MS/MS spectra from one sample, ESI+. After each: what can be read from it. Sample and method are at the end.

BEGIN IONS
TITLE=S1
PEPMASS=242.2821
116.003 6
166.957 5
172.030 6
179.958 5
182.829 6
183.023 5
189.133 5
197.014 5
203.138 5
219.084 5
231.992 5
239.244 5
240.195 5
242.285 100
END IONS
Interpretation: Best ion formula, uncertain: C16H36N+. A better scan would help confirm this. RT = 9.2 min

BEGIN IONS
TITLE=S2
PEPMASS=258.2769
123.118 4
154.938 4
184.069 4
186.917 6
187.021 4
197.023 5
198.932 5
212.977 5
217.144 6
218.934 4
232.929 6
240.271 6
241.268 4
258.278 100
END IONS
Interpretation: Best ion formula, uncertain: C16H36NO+. A better scan would help confirm this. RT = 9.4 min

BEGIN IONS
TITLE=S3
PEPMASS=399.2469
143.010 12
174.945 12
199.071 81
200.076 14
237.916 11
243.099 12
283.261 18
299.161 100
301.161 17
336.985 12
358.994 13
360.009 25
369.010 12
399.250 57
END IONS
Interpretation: No confident formula. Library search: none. RT = 9.6 min

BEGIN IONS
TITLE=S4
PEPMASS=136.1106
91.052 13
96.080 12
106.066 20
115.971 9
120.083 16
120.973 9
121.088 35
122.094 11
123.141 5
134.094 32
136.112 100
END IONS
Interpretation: Ion formula C9H14N+; adduct and structure open. RT = 9.6 min

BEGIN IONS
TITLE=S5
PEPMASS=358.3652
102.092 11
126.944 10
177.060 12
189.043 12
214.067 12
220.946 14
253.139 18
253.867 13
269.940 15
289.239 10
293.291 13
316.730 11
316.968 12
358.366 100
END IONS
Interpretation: Best ion formula, uncertain: C22H48NO2+. A better scan would help confirm this. Much of the strong signal is not assigned to this ion. RT = 10.1 min

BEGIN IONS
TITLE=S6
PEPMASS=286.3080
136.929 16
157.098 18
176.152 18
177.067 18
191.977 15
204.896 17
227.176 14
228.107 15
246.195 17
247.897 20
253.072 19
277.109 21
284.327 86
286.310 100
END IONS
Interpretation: Best ion formula, uncertain: C18H40NO+. A better scan would help confirm this. Much of the strong signal is not assigned to this ion. RT = 10.2 min

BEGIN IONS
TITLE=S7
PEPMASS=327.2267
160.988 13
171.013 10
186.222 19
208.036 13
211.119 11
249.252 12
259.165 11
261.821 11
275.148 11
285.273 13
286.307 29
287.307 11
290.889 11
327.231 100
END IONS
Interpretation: Ion formula C20H32NaO2+; adduct and structure open. Another ion of the same compound would help confirm this. Much of the strong signal is not assigned to this ion. RT = 10.4 min

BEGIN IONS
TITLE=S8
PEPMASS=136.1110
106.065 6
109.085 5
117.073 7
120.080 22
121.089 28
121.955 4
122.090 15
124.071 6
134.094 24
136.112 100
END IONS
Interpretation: Ion formula C9H14N+; adduct and structure open. A better scan would help confirm this. RT = 11.2 min

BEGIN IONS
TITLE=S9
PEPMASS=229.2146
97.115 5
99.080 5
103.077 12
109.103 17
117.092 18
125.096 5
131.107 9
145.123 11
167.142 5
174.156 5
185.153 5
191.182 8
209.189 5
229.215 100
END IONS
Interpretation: Ion formula C14H29O2+; adduct and structure open. A better scan would help confirm this. RT = 11.2 min

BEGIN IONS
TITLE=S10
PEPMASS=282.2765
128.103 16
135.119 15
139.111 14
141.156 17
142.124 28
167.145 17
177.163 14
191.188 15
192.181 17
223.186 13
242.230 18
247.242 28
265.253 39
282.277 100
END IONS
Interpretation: No confident formula. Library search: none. RT = 11.5 min

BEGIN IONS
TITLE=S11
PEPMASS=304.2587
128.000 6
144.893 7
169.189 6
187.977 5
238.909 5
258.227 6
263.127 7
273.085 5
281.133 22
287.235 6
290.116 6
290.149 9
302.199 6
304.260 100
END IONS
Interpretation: Best ion formula, uncertain: C18H35NNaO+. Another ion of the same compound would help confirm this. RT = 11.6 min

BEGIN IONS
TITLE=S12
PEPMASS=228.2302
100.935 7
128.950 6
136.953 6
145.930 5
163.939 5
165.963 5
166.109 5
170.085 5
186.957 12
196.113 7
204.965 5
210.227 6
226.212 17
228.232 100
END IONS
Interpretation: Best ion formula, uncertain: C14H30NO+. A better scan would help confirm this. RT = 11.8 min

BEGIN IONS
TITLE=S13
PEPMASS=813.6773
125.005 6
166.063 6
184.074 100
186.080 6
226.953 12
262.266 7
264.265 6
340.990 8
644.023 10
767.513 6
795.671 6 C47H92N2O5P+ (H2O lost)
802.405 8
811.677 11
813.679 40
END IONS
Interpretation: A weak lead: SM 42:2;O2, C47H93N2O6P, [M+H]+. A better scan would help confirm this. RT = 12.0 min

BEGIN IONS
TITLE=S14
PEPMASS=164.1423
116.061 7
117.932 8
120.081 7 C8H10N+ (C3H8 lost)
122.096 7 C8H12N+ (C3H6 lost)
134.096 42 C9H12N+ (C2H6 lost)
135.103 48
136.074 12
146.100 12
147.088 10
148.118 7
149.116 20
164.145 100 C11H18N+ precursor
END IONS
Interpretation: Ion C11H18N+, likely [M+H]+ of C11H17N; structure open. A better scan would help confirm this. RT = 12.0 min

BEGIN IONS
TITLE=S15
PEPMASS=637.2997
147.115 14 C11H15+
337.024 56
338.027 5
393.084 32 C15H23O8P2+
394.087 6
413.062 7
469.120 12 C21H27O8P2+
470.121 8
525.178 21 C25H35O8P2+
526.185 11
581.242 38 C29H43O8P2+ (C4H8 lost)
582.249 12
620.599 6
637.305 100 C33H51O8P2+ precursor
END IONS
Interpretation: Ion C33H51O8P2+, likely [M+H]+ of C33H50O8P2; structure open. RT = 12.2 min.
Structure candidates for C33H50O8P2 [M+H]+, most likely first: CC(C)(C)c1ccc(OP2(=O)OCC3(CO2)COP(=O)(Oc2ccc(C(C)(C)C)cc2C(C)(C)C)OC3)c(C(C)(C)C)c1, p=48%; not listed, p=52%

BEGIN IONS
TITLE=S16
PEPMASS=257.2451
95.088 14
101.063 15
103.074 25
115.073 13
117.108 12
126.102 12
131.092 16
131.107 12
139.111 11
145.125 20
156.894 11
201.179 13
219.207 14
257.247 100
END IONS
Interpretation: No confident formula. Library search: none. RT = 12.3 min

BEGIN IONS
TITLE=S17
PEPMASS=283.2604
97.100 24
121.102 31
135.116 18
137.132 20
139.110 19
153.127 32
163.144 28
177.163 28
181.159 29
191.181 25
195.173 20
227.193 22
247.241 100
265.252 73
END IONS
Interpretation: Fragments with one fitting formula: 97.100 C7H13+. No confident formula. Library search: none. RT = 12.5 min

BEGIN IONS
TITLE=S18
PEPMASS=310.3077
95.082 8
97.064 5 C6H9O+
142.123 9 C8H16NO+
184.171 11 C11H22NO+
191.178 6
212.199 8 C13H26NO+ (C7H14 lost)
219.052 6
223.214 6
254.247 7 C16H32NO+ (C4H8 lost)
275.273 7 C20H35+ (H2O + NH3 lost)
276.277 10
293.284 27 C20H37O+ (NH3 lost)
294.288 8
310.310 100 C20H40NO+ precursor
END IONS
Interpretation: A weak lead: FA 20:1 amide, C20H39NO, [M+H]+. A better scan would help confirm this. RT = 12.6 min

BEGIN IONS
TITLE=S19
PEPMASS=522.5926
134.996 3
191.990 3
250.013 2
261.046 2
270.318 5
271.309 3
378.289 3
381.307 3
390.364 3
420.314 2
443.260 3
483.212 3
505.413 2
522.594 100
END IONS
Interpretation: Best ion formula, uncertain: C36H76N+. A better scan would help confirm this. RT = 12.6 min

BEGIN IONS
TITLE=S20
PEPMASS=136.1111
50.044 3
93.055 2
106.068 6
107.068 4
108.081 2 C7H10N+ (C2H4 lost)
115.967 4
117.060 3
119.076 4
120.080 8 C8H10N+ (CH4 lost)
121.089 51
122.089 6
132.079 3
134.096 14
136.112 100 C9H14N+ precursor
END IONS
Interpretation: Ion formula C9H14N+; adduct and structure open. A better scan would help confirm this. RT = 12.7 min

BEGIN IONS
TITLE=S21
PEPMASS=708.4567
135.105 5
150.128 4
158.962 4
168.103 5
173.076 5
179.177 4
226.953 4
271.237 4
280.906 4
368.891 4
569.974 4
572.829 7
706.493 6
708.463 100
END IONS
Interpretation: Best ion formula, uncertain: C39H67NO8P+. A better scan would help confirm this. RT = 12.9 min

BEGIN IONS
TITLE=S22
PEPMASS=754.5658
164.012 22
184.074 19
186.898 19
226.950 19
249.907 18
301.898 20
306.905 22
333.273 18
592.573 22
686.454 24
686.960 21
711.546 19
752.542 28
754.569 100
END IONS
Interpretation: Best ion formula, uncertain: C41H82NNaO7P+. Another ion of the same compound would help confirm this. Much of the strong signal is not assigned to this ion. RT = 12.9 min

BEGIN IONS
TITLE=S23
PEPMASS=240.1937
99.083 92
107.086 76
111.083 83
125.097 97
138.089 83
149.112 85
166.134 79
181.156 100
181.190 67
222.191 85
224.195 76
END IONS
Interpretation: Best ion formula, uncertain: C14H26NO2+. A better scan would help confirm this. RT = 13.0 min

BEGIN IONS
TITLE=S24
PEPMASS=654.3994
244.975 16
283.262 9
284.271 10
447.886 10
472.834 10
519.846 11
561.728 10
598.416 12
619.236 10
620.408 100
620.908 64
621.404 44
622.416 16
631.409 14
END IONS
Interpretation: Losses from the precursor: H2S to 620.408. No confident formula. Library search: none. RT = 13.0 min

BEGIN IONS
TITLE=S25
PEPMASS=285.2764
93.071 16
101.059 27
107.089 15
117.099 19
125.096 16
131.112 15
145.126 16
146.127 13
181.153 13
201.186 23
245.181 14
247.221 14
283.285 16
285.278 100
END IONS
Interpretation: Best ion formula, uncertain: C18H37O2+. A better scan would help confirm this. RT = 13.1 min

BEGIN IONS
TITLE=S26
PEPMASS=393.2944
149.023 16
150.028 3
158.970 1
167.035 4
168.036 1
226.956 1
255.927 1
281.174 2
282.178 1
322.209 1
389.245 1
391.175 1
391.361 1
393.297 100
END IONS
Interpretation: No confident formula. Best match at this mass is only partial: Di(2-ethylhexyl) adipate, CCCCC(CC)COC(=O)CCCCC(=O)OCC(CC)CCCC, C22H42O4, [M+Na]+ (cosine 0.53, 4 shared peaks). RT = 13.2 min

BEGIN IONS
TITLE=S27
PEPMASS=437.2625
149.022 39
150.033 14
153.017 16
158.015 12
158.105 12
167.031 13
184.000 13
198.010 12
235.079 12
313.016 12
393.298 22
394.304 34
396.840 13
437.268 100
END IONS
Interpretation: Best ion formula, uncertain: C26H38NaO4+. Another ion of the same compound would help confirm this. RT = 13.2 min

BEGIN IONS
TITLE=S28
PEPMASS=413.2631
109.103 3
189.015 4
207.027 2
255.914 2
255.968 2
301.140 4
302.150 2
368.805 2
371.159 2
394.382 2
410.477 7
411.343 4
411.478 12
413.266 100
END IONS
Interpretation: Ion formula C24H38NaO4+; adduct and structure open. A better scan would help confirm this. RT = 13.3 min

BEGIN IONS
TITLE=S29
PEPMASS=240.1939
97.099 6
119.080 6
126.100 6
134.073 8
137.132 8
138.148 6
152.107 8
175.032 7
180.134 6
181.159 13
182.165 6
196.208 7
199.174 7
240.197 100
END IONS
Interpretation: Best ion formula, uncertain: C14H26NO2+. A better scan would help confirm this. RT = 13.5 min

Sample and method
Organism: Streptococcus oralis
Instrument: maXis
Preparation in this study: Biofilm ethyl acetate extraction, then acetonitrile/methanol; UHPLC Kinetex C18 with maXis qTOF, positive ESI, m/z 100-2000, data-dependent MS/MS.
Sample: material: biofilm extract
Project: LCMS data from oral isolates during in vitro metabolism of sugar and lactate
Tags: oral bacteria
